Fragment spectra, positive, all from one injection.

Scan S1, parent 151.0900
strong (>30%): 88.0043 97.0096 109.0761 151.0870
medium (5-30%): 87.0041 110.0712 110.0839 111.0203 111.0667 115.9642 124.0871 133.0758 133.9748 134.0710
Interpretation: Not annotated. Retention time: 9.5 min.

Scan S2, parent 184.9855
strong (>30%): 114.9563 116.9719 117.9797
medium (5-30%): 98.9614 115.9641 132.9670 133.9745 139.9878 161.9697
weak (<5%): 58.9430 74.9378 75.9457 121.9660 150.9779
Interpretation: Likely inorganic or metal-containing ion. Estimated probability 0.80. Retention time: 9.7 min.

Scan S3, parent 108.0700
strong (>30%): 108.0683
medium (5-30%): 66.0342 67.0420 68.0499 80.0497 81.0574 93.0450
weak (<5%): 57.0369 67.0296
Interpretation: Fragments with one fitting formula: 93.0450 C5H5N2+, 80.0497 C5H6N+, 68.0499 C4H6N+, 67.0296 C3H3N2+, 66.0342 C4H4N+. Retention time: 9.7 min.

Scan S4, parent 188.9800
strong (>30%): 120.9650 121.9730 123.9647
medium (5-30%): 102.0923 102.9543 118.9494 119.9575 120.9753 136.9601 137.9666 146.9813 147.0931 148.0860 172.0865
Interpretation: Likely inorganic or metal-containing ion. Estimated probability 0.80. Retention time: 9.5 min.

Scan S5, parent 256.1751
strong (>30%): 89.0597 [C4H9O2+] 133.0867 [C6H13O3+] 239.1491 [C10H23O6+ (loss of NH3)]
medium (5-30%): 55.9038 98.8519 104.0565
Interpretation: Likely pentaethylene glycol, OCCOCCOCCOCCOCCO or a close isomer (C10H22O6, [M+NH4]+). Estimated probability 0.74. Retention time: 9.5 min.
Chance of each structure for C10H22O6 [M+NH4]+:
  0.45 pentaethylene glycol, OCCOCCOCCOCCOCCO
  0.55 none of these

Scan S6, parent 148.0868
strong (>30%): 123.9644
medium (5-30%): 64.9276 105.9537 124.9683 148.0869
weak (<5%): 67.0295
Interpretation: Best ion formula, uncertain: C8H10N3+. This scan alone may not settle the call. Much of the strong signal is not assigned to this ion. Retention time: 9.7 min.

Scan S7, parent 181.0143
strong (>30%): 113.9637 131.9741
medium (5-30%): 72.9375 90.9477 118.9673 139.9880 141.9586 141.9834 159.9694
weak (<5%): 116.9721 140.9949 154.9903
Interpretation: Likely inorganic or metal-containing ion. Estimated probability 0.80. Retention time: 9.6 min.

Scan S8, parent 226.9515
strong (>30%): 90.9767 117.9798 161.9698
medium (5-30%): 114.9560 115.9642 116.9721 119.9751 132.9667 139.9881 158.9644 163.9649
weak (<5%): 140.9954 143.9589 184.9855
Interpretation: Likely inorganic or metal-containing ion. Estimated probability 0.80. Retention time: 9.7 min.

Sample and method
Sample origin: Homo sapiens
Instrument: Q Exactive
Study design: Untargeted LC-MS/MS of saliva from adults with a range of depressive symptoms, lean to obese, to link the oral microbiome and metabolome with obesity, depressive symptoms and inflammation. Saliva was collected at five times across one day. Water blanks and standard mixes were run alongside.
This injection: time: 10:00 h; material: saliva; extract: 80% methanol
Project: SEED - Saliva Dataset
Tags: saliva, human, SEED
Accession: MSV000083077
